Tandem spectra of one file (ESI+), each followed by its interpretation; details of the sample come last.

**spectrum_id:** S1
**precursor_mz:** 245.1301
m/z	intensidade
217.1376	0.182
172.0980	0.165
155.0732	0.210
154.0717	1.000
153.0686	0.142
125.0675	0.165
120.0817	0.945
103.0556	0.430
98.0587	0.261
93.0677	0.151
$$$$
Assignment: Likely formula C14H16N2O2 ([M+H]+, ion C14H17N2O2+). Class: Carboxylic acids and derivatives. It comes off at 2.1 min.
Annotated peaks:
  93.0677 C2H9N2O2+ (C12H8 lost)
  98.0587 C5H8NO+ (C9H9NO lost)
  103.0556 C8H7+ (C6H10N2O2 lost)
  120.0817 C8H10N+ (C6H7NO2 lost)
  153.0686 C12H9+ (C2H8N2O2 lost)
Ranked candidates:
  cyclo(L-Phe-D-Pro), O=C1NC(Cc2ccccc2)C(=O)N2CCCC12 as [M+H]+: 26%
  Prolylyphenylalanine, O=C(O)C(Cc1ccccc1)NC(=O)C1CCCN1 as [M+H-H2O]+: 3%
  something else: 71%

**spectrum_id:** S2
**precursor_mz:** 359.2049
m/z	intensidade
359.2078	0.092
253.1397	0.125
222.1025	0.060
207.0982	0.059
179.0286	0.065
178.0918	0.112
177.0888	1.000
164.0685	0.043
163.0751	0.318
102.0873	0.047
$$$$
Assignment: [M+H-H2O]+ of C14H28N6O6; probably COCN(CO)c1nc(N(COC)COC)nc(N(COC)COC)n1 or a near isomer. It comes off at 2.4 min.
Annotated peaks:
  163.0751 C10H11O2+ (C4H16N6O3 lost)
  207.0982 C7H15N2O5+ (C7H12N4 lost)
  253.1397 C10H17N6O2+ (C4H10O3 lost)
  359.2078 C14H27N6O5+ (precursor)
Ranked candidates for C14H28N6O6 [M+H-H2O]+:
  COCN(CO)c1nc(N(COC)COC)nc(N(COC)COC)n1: 43%
  something else: 57%

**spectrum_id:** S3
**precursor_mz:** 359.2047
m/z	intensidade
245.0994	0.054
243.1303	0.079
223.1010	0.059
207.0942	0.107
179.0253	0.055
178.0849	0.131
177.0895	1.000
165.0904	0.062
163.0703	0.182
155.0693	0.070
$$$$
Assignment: [M+H-H2O]+ of C14H28N6O6; probably COCN(CO)c1nc(N(COC)COC)nc(N(COC)COC)n1 or a near isomer. It comes off at 2.4 min.
Annotated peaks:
  245.0994 C7H13N6O4+ (C7H14O lost)
Ranked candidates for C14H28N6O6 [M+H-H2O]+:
  COCN(CO)c1nc(N(COC)COC)nc(N(COC)COC)n1: 43%
  something else: 57%

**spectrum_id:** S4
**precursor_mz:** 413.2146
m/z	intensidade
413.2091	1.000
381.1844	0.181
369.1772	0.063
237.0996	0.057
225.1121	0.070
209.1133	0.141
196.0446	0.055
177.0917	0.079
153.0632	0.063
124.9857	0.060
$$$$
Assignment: Tentative composition C15H30N6NaO6+. This ion alone may not settle the call. It comes off at 3.0 min.
Annotated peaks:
  177.0917 C11H13O2+
  369.1772 C14H26N4NaO6+ (CH4N2 lost)
  381.1844 C14H26N6NaO5+ (CH4O lost)
  413.2091 C15H30N6NaO6+ (precursor)

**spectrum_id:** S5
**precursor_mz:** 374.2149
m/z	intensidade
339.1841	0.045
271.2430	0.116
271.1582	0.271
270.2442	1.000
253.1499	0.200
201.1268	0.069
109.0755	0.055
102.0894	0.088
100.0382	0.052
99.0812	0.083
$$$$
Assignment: Tentative composition C18H32NO7+. It comes off at 3.8 min.
Annotated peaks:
  99.0812 C6H11O+
  201.1268 C14H17O+ (C4H15NO6 lost)
  339.1841 C18H27O6+ (H2O + NH3 lost)

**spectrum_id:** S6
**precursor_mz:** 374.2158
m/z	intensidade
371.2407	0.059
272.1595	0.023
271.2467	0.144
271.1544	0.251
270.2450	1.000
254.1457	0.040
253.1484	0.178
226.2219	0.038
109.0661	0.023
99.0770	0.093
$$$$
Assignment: Tentative composition C18H32NO7+. It comes off at 3.9 min.
Annotated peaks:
  271.1544 C14H23O5+ (C4H9NO2 lost)

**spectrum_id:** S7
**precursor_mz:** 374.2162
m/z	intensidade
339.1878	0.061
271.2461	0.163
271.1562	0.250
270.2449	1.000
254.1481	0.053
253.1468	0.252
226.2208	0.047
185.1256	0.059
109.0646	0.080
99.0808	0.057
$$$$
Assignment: Tentative composition C18H32NO7+. It comes off at 3.9 min.
Annotated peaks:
  99.0808 C6H11O+
  109.0646 C7H9O+
  271.1562 C14H23O5+ (C4H9NO2 lost)

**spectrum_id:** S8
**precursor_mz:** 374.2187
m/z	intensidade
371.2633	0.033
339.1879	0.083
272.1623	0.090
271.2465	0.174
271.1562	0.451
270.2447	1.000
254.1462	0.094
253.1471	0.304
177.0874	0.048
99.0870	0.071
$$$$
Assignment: Tentative composition C18H32NO7+. It comes off at 4.0 min.
Annotated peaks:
  271.1562 C14H23O5+ (C4H9NO2 lost)

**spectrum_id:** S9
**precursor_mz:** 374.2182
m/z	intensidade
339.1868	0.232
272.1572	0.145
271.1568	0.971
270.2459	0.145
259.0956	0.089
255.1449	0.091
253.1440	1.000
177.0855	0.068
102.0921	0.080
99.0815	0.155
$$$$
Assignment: Tentative composition C18H32NO7+. It comes off at 4.2 min.
Annotated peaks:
  99.0815 C6H11O+
  253.1440 C14H21O4+ (C4H11NO3 lost)
  255.1449 C10H23O7+ (C8H9N lost)

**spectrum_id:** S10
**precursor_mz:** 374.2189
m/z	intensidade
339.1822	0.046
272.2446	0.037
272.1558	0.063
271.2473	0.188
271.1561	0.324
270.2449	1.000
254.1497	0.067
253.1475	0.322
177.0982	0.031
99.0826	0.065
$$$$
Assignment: Tentative composition C18H32NO7+. It comes off at 4.3 min.
Annotated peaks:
  271.1561 C14H23O5+ (C4H9NO2 lost)
  339.1822 C18H27O6+ (H2O + NH3 lost)

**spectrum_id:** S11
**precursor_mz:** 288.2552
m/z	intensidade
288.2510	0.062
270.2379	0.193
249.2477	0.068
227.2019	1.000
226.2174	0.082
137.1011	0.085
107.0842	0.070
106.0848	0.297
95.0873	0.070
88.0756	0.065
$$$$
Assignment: [M+H]+ of C16H33NO3; a weak lead is Lauryl diethanolamide, CCCCCCCCCCCC(=O)N(CCO)CCO or something close to it. Class: Fatty Acyls. It comes off at 4.5 min.
Annotated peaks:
  88.0756 C4H10NO+
  95.0873 C7H11+ (C9H23NO3 lost)
  106.0848 C4H12NO2+ (C12H22O lost)
  107.0842 C8H11+ (C8H23NO3 lost)
  226.2174 C14H28NO+ (C2H6O2 lost)
  227.2019 C14H27O2+ (C2H7NO lost)
  288.2510 C16H34NO3+ (precursor)
Ranked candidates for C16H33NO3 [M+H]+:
  Lauryl diethanolamide, CCCCCCCCCCCC(=O)N(CCO)CCO: 66%
  something else: 34%

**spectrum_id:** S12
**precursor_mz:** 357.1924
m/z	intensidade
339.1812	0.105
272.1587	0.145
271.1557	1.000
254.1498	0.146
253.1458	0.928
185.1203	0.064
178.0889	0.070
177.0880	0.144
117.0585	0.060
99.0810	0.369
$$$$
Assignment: Candidate ion formulas, none certain: C17H30N2O4P+, score 0.13. Mass differences fit H2O to 339.1812. It comes off at 4.5 min.

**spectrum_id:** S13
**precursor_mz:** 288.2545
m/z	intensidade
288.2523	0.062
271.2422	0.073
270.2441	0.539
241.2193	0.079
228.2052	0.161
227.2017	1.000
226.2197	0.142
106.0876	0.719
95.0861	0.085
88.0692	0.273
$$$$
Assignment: [M+H]+ of C16H33NO3; a weak lead is Lauryl diethanolamide, CCCCCCCCCCCC(=O)N(CCO)CCO or something close to it. Class: Fatty Acyls. It comes off at 4.5 min.
Annotated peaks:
  95.0861 C7H11+ (C9H23NO3 lost)
  106.0876 C4H12NO2+ (C12H22O lost)
  227.2017 C14H27O2+ (C2H7NO lost)
  241.2193 C15H29O2+ (CH5NO lost)
  270.2441 C16H32NO2+ (H2O lost)
  288.2523 C16H34NO3+ (precursor)
Ranked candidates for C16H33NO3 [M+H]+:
  Lauryl diethanolamide, CCCCCCCCCCCC(=O)N(CCO)CCO: 67%
  something else: 33%

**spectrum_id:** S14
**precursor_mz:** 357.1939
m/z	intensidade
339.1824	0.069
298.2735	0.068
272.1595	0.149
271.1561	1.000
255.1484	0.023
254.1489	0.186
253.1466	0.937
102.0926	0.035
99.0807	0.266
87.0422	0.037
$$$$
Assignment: Candidate ion formulas, none certain: C19H25N4O3+, score 0.43. It comes off at 4.8 min.

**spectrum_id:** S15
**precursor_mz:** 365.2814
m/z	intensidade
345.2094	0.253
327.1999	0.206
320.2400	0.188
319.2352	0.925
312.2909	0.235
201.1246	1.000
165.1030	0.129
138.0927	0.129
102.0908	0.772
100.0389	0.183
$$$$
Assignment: Candidate ion formulas, none certain: C21H37N2O3+, score 0.42. Mass differences fit C2H6O to 319.2352. It comes off at 4.9 min.

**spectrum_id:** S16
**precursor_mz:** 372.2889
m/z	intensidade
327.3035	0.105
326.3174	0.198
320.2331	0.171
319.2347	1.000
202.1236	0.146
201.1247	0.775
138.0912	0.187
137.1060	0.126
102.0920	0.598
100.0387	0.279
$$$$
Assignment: Candidate ion formulas, none certain: C19H38N3O4+, score 0.29. It comes off at 5.1 min.

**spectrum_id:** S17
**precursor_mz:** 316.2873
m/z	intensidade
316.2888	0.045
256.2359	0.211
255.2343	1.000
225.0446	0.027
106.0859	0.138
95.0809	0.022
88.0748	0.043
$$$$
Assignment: [M+H]+ of C18H37NO3; probably N,N-bis(2-hydroxyethyl)tetradecanamide, CCCCCCCCCCCCCC(=O)N(CCO)CCO or a near isomer. Class: Fatty Acyls. It comes off at 5.2 min.
Annotated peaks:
  88.0748 C4H10NO+
  106.0859 C4H12NO2+
  255.2343 C16H31O2+ (C2H7NO lost)
Ranked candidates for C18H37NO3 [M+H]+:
  N,N-bis(2-hydroxyethyl)tetradecanamide, CCCCCCCCCCCCCC(=O)N(CCO)CCO: 71%
  something else: 29%

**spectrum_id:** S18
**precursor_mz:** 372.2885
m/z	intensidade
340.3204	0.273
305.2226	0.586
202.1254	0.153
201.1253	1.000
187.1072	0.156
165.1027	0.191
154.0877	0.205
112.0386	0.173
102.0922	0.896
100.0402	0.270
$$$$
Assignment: Candidate ion formulas, none certain: C19H38N3O4+, score 0.31. Low-mass fragments fit 100.0402 C4H6NO2+. It comes off at 5.3 min.

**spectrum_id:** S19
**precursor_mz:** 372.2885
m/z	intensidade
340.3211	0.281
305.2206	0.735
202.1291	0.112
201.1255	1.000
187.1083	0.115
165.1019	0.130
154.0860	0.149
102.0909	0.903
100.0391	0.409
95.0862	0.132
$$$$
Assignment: Candidate ion formulas, none certain: C19H38N3O4+, score 0.26. Low-mass fragments fit 95.0862 C7H11+. It comes off at 5.3 min.

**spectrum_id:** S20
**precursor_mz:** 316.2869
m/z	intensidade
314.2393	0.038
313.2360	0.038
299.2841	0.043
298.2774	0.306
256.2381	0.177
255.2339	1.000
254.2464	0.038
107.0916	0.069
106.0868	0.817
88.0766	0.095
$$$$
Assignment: [M+H]+ of C18H37NO3; probably N,N-bis(2-hydroxyethyl)tetradecanamide, CCCCCCCCCCCCCC(=O)N(CCO)CCO or a near isomer. Class: Fatty Acyls. It comes off at 5.3 min.
Annotated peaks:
  88.0766 C4H10NO+
  106.0868 C4H12NO2+
  255.2339 C16H31O2+ (C2H7NO lost)
  298.2774 C18H36NO2+ (H2O lost)
Ranked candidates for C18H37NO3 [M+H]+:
  N,N-bis(2-hydroxyethyl)tetradecanamide, CCCCCCCCCCCCCC(=O)N(CCO)CCO: 74%
  something else: 26%

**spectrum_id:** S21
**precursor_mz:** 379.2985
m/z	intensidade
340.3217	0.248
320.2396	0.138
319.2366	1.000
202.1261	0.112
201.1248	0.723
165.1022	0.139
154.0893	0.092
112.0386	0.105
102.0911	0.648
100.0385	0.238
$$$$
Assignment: Candidate ion formulas, none certain: C22H39N2O3+, score 0.52. The first would be C22H38N2O3 as [M+H]+. Assuming C22H39N2O3+: fragment formulas: 319.2366 C19H31N2O2+, 201.1248 C9H17N2O3+, 165.1022 C9H13N2O+, 112.0386 C5H6NO2+, 102.0911 C5H12NO+, 100.0385 C4H6NO2+. It comes off at 5.3 min.

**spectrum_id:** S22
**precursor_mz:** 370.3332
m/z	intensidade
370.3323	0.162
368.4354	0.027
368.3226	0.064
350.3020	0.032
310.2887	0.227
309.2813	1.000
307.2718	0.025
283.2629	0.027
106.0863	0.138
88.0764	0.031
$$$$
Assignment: A weak lead: FA 18:1 amide of diethanolamine, C22H43NO3, [M+H]+. It comes off at 5.9 min.
Annotated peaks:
  106.0863 C4H12NO2+
  309.2813 C20H37O2+ (C2H7NO lost)
  370.3323 C22H44NO3+ (precursor)

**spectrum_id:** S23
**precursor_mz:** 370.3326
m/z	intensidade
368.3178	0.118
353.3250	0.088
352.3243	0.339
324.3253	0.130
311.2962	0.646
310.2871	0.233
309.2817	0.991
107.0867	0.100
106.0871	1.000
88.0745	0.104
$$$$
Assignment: Likely the lipid FA 18:1 amide of diethanolamine (C22H43NO3, [M+H]+). It comes off at 6.3 min.
Annotated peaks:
  88.0745 C4H10NO+
  106.0871 C4H12NO2+
  107.0867 C8H11+
  309.2817 C20H37O2+ (C2H7NO lost)
  311.2962 C20H39O2+ (C2H5NO lost)
  324.3253 C21H42NO+ (CH2O2 lost)
  352.3243 C22H42NO2+ (H2O lost)

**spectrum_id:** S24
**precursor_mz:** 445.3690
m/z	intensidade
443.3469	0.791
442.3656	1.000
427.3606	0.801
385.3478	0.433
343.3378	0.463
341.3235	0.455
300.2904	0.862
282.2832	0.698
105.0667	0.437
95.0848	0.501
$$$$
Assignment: Mass differences fit C2H4O2 to 385.3478. It comes off at 7.6 min.

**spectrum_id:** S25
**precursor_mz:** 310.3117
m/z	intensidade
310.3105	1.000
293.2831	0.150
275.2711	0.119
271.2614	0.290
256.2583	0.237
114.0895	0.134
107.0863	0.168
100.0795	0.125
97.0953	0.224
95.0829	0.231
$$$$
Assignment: Tentative composition C20H40NO+. It comes off at 7.6 min.

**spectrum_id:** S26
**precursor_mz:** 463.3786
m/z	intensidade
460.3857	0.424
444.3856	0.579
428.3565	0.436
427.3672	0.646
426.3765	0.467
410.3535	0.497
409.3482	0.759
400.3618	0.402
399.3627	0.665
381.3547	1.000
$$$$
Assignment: Mass differences fit 3 H2O to 409.3482, CH2O2 + H2O to 399.3627. It comes off at 7.8 min.

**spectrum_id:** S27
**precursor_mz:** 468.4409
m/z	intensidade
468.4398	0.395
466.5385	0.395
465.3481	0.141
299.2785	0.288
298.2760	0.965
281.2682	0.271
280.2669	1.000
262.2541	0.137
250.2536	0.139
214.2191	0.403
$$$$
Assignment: Candidate ion formulas, none certain: C29H58NO3+, score 0.83. The first would be C29H57NO3 as [M+H]+. Assuming C29H58NO3+: fragments: 298.2760 C18H36NO2+, 280.2669 C18H34NO+, 250.2536 C17H32N+, 214.2191 C13H28NO+. It comes off at 8.0 min.

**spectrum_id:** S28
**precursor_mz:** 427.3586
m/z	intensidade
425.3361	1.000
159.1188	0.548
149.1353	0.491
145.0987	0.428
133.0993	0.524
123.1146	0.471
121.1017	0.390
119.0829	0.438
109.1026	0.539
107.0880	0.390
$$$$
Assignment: The ion is C29H47O2+. It comes off at 8.0 min.

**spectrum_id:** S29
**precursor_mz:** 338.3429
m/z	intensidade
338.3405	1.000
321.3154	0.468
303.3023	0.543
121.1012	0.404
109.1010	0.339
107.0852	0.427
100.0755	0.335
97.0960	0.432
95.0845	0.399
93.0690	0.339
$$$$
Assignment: A weak lead: FA 22:1 amide, C22H43NO, [M+H]+. It comes off at 8.1 min.
Annotated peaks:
  93.0690 C7H9+
  95.0845 C7H11+
  100.0755 C5H10NO+
  107.0852 C8H11+
  109.1010 C8H13+
  121.1012 C9H13+
  303.3023 C22H39+ (H2O + NH3 lost)
  321.3154 C22H41O+ (NH3 lost)
  338.3405 C22H44NO+ (precursor)

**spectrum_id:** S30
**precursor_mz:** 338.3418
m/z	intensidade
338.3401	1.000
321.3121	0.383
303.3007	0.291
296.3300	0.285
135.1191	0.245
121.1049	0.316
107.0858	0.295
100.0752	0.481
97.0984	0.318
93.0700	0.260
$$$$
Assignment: Likely the lipid FA 22:1 amide (C22H43NO, [M+H]+). It comes off at 8.2 min.

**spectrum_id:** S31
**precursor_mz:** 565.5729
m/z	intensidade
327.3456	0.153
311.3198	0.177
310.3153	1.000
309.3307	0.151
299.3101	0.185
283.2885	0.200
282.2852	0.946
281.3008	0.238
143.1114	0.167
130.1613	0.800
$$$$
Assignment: The ion is C36H73N2O2+. This scan alone may not settle the call. Some main peaks are unassigned, so the spectrum may be mixed. It comes off at 8.5 min.

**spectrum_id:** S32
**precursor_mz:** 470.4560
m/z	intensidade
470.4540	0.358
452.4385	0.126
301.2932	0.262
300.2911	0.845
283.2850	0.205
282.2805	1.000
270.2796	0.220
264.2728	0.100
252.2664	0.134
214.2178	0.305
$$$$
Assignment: Candidate ion formulas, none certain: C29H60NO3+, score 0.22. It comes off at 8.8 min.

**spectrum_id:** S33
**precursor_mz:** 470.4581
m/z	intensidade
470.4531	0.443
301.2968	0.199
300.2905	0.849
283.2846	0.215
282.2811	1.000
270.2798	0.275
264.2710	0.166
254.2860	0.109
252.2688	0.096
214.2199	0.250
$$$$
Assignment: Candidate ion formulas, none certain: C29H60NO3+, score 0.90. The first would be C29H59NO3 as [M+H]+. Assuming C29H60NO3+: fragments: 300.2905 C18H38NO2+, 282.2811 C18H36NO+, 270.2798 C17H36NO+, 254.2860 C17H36N+, 252.2688 C17H34N+. It comes off at 9.1 min.

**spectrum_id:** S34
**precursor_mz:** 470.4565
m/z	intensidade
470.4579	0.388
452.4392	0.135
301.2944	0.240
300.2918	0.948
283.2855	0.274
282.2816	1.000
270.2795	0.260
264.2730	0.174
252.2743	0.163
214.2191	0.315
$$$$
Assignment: Candidate ion formulas, none certain: C29H60NO3+, score 0.34. It comes off at 9.2 min.

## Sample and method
Study organism: Actinomyces
Instrument: micrOTOF-Q II
Sample metadata: treatment: co-culture of two strains
Study: Marine Actinos including LomC and Lym standards
